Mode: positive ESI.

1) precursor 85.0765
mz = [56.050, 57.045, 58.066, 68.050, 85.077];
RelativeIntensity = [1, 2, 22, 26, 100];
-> C4H9N2+; most likely C4H8N2 as [M+H]+. No structure assigned. RT = 677 s.
Structure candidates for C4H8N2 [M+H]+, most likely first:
4-aminobutanenitrile, N#CCCCN, p=0.11
2-methylpropane-1,3-diimine, CC(C=N)C=N, p=0.04
not listed, p=0.85
Peak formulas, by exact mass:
57.045 C2H5N2+ (C2H4 lost)
58.066 C3H8N+ (HCN lost)
68.050 C4H6N+ (NH3 lost)
85.077 precursor

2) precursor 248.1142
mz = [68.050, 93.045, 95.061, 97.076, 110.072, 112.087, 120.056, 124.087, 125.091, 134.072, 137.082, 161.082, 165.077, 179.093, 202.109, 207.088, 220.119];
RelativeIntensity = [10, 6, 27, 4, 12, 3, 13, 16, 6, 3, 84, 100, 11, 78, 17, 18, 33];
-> Tentative composition C11H14N5O2+. RT = 674 s.
Peak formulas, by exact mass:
68.050 C4H6N+
93.045 C5H5N2+
95.061 C5H7N2+
110.072 C5H8N3+
120.056 C6H6N3+
124.087 C6H10N3+
137.082 C6H9N4+
161.082 C8H9N4+ (C3H5NO2 lost)
165.077 C7H9N4O+ (C4H5NO lost)
179.093 C8H11N4O+ (C3H3NO lost)
202.109 C10H12N5+ (CH2O2 lost)
207.088 C9H11N4O2+ (C2H3N lost)

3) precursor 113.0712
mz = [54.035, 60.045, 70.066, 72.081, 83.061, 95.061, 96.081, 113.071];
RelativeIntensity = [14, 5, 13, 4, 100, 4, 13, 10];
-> C5H9N2O+; most likely C5H8N2O as [M+H]+. No structure assigned. RT = 667 s.
Peak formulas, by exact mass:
54.035 C3H4N+ (C2H5NO lost)
60.045 C2H6NO+ (C3H3N lost)
70.066 C4H8N+ (HNCO lost)
83.061 C4H7N2+ (CH2O lost)
113.071 precursor

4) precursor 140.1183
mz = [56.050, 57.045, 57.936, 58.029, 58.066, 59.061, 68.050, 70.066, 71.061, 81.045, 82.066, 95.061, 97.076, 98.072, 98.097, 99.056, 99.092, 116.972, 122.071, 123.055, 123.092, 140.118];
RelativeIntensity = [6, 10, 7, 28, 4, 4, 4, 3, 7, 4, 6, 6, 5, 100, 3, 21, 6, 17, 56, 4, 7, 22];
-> Composition C7H14N3+; not identified further. RT = 682 s

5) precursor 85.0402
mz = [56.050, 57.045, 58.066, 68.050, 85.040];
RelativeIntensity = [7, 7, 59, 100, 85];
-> Fragments with one fitting formula: 57.045 C2H5N2+. Formula: undetermined. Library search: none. RT = 676 s

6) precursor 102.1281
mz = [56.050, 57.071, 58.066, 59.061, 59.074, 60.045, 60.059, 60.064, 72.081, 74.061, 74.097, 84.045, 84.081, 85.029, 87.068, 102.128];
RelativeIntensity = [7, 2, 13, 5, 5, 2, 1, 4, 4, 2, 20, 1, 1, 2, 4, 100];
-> [M+H]+ of C6H15N; best candidate, uncertain: Triethylamine, CCN(CC)CC. RT = 666 s.
Structure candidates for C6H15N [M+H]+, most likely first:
Triethylamine, CCN(CC)CC, p=0.59
N,N-dimethylbutylamine, CCCCN(C)C, p=0.04
hexylamine, CCCCCCN, p=0.03
not listed, p=0.34
Peak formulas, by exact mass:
57.071 C4H9+ (C2H7N lost)
58.066 C3H8N+ (C3H8 lost)
72.081 C4H10N+ (C2H6 lost)
74.097 C4H12N+ (C2H4 lost)
102.128 precursor

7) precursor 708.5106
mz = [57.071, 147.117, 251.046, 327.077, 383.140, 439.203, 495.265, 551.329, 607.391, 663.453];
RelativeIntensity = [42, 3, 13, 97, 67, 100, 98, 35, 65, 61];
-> Mass differences fit C2H7N to 663.453. Fragments with one fitting formula: 57.071 C4H9+. Formula candidates: C46H66N3O3+ (score 0.23, explains 93%). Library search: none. RT = 667 s

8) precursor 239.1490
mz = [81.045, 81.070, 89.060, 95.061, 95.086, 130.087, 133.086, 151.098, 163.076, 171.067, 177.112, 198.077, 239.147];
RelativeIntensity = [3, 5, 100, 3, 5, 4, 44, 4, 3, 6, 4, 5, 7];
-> Likely pentaethylene glycol, OCCOCCOCCOCCOCCO (C10H22O6, [M+H]+). Class: Organooxygen compounds. RT = 668 s.
Structure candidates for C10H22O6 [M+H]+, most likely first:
pentaethylene glycol, OCCOCCOCCOCCOCCO, p=0.88
not listed, p=0.12
Peak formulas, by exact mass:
81.070 C6H9+
89.060 C4H9O2+ (piece *CCOCCO)
95.086 C7H11+
133.086 C6H13O3+ (piece *CCOCCOCCO)
239.147 precursor

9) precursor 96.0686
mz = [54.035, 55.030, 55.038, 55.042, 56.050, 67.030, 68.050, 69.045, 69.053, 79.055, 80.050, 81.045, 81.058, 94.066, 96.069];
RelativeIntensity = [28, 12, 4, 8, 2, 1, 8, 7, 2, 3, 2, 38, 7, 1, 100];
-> Fragments with one fitting formula: 81.045 C4H5N2+, 80.050 C5H6N+, 69.045 C3H5N2+, 68.050 C4H6N+, 56.050 C3H6N+, 55.030 C2H3N2+, 54.035 C3H4N+. Formula: undetermined. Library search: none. RT = 675 s

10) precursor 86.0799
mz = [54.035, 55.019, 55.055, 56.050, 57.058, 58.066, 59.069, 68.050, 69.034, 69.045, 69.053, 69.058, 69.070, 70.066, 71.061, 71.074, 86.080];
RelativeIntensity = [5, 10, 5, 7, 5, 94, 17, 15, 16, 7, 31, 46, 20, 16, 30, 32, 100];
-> Mass differences fit NH3 to 69.053. Formula: undetermined. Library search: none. RT = 674 s

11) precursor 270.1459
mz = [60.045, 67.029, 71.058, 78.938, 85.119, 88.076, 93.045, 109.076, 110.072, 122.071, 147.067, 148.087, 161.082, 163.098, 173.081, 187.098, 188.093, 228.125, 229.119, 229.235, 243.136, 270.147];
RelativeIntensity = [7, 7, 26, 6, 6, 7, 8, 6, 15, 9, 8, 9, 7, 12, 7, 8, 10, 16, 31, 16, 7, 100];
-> Tentative composition C13H16N7+. This scan alone may not settle the call. RT = 680 s.
Peak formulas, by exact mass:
67.029 C3H3N2+
93.045 C5H5N2+
109.076 C6H9N2+
110.072 C5H8N3+
122.071 C6H8N3+
147.067 C7H7N4+
148.087 C8H10N3+
161.082 C8H9N4+
163.098 C8H11N4+
187.098 C10H11N4+ (C3H5N3 lost)
188.093 C9H10N5+ (C4H6N2 lost)
228.125 C12H14N5+ (CH2N2 lost)
229.119 C11H13N6+ (C2H3N lost)
243.136 C12H15N6+ (HCN lost)
270.147 precursor

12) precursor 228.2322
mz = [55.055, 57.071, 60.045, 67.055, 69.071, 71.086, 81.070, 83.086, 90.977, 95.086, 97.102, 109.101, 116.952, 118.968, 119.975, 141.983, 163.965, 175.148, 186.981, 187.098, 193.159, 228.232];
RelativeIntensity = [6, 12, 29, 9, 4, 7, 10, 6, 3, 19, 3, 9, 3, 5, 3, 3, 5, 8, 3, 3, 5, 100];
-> C14H30NO+; most likely C14H29NO as [M+H]+. No structure assigned. RT = 666 s.
Structure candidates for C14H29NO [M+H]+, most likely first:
Tetradecanamide, CCCCCCCCCCCCCC(N)=O, p=0.15
N-dodecylacetamide, CCCCCCCCCCCCNC(C)=O, p=0.07
not listed, p=0.78
Peak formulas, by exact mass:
55.055 C4H7+
57.071 C4H9+
60.045 C2H6NO+
67.055 C5H7+
69.071 C5H9+
71.086 C5H11+
81.070 C6H9+
83.086 C6H11+
95.086 C7H11+
97.102 C7H13+
109.101 C8H13+
228.232 precursor

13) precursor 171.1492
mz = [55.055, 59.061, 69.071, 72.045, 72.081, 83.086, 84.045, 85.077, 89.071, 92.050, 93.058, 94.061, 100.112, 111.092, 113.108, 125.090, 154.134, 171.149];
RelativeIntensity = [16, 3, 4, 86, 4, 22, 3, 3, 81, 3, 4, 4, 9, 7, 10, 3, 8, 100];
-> C9H19N2O+; most likely C9H18N2O as [M+H]+. No structure assigned. RT = 676 s.
Structure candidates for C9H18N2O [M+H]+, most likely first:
3-Cyclohexyl-1,1-dimethylurea, CN(C)C(=O)NC1CCCCC1, p=0.27
not listed, p=0.73
Peak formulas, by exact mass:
55.055 C4H7+
69.071 C5H9+
72.045 C3H6NO+ (C6H13N lost)
72.081 C4H10N+ (C5H9NO lost)
83.086 C6H11+ (C3H8N2O lost)
89.071 C3H9N2O+ (C6H10 lost)
100.112 C6H14N+ (C3H5NO lost)
111.092 C6H11N2+ (C3H8O lost)
113.108 C6H13N2+ (C3H6O lost)
171.149 precursor

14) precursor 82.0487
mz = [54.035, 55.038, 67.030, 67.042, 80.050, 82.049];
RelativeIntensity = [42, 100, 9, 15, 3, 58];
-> Mass differences fit HCN to 55.038. Formula: undetermined. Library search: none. RT = 673 s

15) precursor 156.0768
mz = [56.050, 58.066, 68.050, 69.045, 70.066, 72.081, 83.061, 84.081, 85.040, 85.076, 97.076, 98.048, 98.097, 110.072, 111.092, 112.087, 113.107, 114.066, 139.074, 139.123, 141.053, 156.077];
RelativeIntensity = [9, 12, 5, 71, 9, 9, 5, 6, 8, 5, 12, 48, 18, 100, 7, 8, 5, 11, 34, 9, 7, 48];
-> Likely histidine, NC(Cc1c[nH]cn1)C(=O)O (C6H9N3O2, [M+H]+). RT = 675 s.
Structure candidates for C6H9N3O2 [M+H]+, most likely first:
histidine, NC(Cc1c[nH]cn1)C(=O)O, p=0.75
not listed, p=0.25
Peak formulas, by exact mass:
56.050 C3H6N+
58.066 C3H8N+ (C3H2N2O2 lost)
68.050 C4H6N+ (C2H4N2O2 lost)
69.045 C3H5N2+ (C3H5NO2 lost)
70.066 C4H8N+ (C2H2N2O2 lost)
72.081 C4H10N+ (C2N2O2 lost)
83.061 C4H7N2+ (piece *Cc1c[nH]cn1)
84.081 C5H10N+ (CN2O2 lost)
85.040 C3H5N2O+ (C3H5NO lost)
85.076 C4H9N2+ (C2HNO2 lost)
97.076 C5H9N2+ (CHNO2 lost)
110.072 C5H8N3+ histidine immonium
112.087 C5H10N3+ (CO2 lost)
114.066 C4H8N3O+ (C2H2O lost)
139.074 C6H9N3O+•
156.077 precursor

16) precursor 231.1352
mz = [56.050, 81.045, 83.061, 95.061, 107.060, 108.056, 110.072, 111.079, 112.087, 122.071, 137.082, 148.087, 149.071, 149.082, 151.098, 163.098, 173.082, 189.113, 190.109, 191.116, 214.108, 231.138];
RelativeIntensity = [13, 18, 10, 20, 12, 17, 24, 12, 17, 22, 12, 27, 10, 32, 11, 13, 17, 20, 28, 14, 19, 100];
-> Mass differences fit NH3 to 214.108. Formula candidates: C11H15N6+ (score 0.68, explains 89%). If C11H15N6+: assigned ions: 214.108 C11H12N5+, 190.109 C9H12N5+, 189.113 C10H13N4+, 173.082 C9H9N4+, 163.098 C8H11N4+, 151.098 C7H11N4+, 149.082 C7H9N4+, 148.087 C8H10N3+, 137.082 C6H9N4+, 122.071 C6H8N3+, 112.087 C5H10N3+, 110.072 C5H8N3+, 108.056 C5H6N3+, 107.060 C6H7N2+, 95.061 C5H7N2+, 83.061 C4H7N2+, 81.045 C4H5N2+, 56.050 C3H6N+. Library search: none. RT = 683 s

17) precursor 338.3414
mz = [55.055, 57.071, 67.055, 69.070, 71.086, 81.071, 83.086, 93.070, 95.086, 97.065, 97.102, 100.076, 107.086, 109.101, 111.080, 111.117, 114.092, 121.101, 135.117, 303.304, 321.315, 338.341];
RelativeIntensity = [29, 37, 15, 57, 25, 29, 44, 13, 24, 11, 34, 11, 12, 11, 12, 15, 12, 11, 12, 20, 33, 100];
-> C22H44NO+; most likely C22H43NO as [M+H]+. No structure assigned. Class: Fatty Acyls. RT = 669 s.
Peak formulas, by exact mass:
55.055 C4H7+
57.071 C4H9+
67.055 C5H7+
69.070 C5H9+
71.086 C5H11+
81.071 C6H9+
83.086 C6H11+
93.070 C7H9+
95.086 C7H11+
97.065 C6H9O+
97.102 C7H13+
100.076 C5H10NO+
107.086 C8H11+
109.101 C8H13+
111.080 C7H11O+
111.117 C8H15+
114.092 C6H12NO+
121.101 C9H13+
135.117 C10H15+
303.304 C22H39+ (H2O + NH3 lost)
338.341 precursor

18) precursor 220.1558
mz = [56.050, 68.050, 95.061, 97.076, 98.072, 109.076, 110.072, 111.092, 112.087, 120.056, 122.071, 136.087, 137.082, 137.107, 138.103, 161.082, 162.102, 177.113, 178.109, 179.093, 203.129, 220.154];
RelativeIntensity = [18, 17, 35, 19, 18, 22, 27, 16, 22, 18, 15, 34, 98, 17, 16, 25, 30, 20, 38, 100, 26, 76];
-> Mass differences fit C3H6 to 178.109, C3H9N to 161.082. Fragments with one fitting formula: 138.103 C7H12N3+, 137.107 C8H13N2+, 136.087 C7H10N3+, 122.071 C6H8N3+, 120.056 C6H6N3+, 112.087 C5H10N3+, 111.092 C6H11N2+, 110.072 C5H8N3+, 109.076 C6H9N2+, 98.072 C4H8N3+, 97.076 C5H9N2+, 95.061 C5H7N2+, 56.050 C3H6N+. Formula: undetermined. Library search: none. RT = 678 s

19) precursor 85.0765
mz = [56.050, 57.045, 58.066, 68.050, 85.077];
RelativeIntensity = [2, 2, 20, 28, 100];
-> C4H9N2+; most likely C4H8N2 as [M+H]+. No structure assigned. RT = 666 s.
Structure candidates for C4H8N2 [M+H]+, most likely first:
4-aminobutanenitrile, N#CCCCN, p=0.11
2-methylpropane-1,3-diimine, CC(C=N)C=N, p=0.04
not listed, p=0.85
Peak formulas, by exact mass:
56.050 C3H6N+ (CH3N lost)
57.045 C2H5N2+ (C2H4 lost)
58.066 C3H8N+ (HCN lost)
68.050 C4H6N+ (NH3 lost)
85.077 precursor

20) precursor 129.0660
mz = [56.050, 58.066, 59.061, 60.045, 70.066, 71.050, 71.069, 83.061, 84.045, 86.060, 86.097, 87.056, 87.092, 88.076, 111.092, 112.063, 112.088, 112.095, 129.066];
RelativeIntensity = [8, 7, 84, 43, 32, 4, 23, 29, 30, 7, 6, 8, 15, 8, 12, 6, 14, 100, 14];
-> Composition C5H9N2O2+; not identified further. RT = 679 s.
Peak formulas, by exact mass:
56.050 C3H6N+ (C2H3NO2 lost)
58.066 C3H8N+ (C2HNO2 lost)
59.061 C2H7N2+ (C3H2O2 lost)
60.045 C2H6NO+ (C3H3NO lost)
70.066 C4H8N+ (CHNO2 lost)
83.061 C4H7N2+ (CH2O2 lost)
84.045 C4H6NO+ (CH3NO lost)
86.060 C4H8NO+ (HNCO lost)
87.056 C3H7N2O+ (C2H2O lost)
129.066 precursor

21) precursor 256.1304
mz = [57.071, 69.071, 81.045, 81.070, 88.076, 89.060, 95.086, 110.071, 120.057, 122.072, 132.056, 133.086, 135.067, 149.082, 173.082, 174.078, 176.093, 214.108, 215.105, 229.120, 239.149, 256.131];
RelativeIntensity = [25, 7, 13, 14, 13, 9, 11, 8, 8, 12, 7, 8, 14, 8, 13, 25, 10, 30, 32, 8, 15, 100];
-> Tentative composition C12H14N7+. This scan alone may not settle the call. RT = 678 s.
Peak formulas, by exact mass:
57.071 C4H9+
69.071 C5H9+
81.045 C4H5N2+
81.070 C6H9+
95.086 C7H11+
110.071 C5H8N3+
120.057 C6H6N3+
122.072 C6H8N3+
132.056 C7H6N3+
135.067 C6H7N4+
149.082 C7H9N4+
173.082 C9H9N4+ (C3H5N3 lost)
174.078 C8H8N5+ (C4H6N2 lost)
176.093 C8H10N5+ (C4H4N2 lost)
214.108 C11H12N5+ (CH2N2 lost)
215.105 C10H11N6+ (C2H3N lost)
229.120 C11H13N6+ (HCN lost)
256.131 precursor

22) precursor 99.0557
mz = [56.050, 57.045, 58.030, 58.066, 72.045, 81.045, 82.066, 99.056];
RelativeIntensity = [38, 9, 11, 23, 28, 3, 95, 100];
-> C4H7N2O+; most likely C4H6N2O as [M+H]+. No structure assigned. RT = 670 s

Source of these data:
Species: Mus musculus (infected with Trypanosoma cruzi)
Instrument: Q Exactive
Study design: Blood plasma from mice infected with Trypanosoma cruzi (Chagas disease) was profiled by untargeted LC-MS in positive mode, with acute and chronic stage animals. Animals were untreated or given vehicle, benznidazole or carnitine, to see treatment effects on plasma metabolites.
Method: polar C18, positive mode, Q Exactive
Material: blood plasma
Latitude and longitude as deposited: 35.19 N, 97.44 W
Extract: methanol (100%)
Health: acute Chagas disease
Treatment: carnitine
Study: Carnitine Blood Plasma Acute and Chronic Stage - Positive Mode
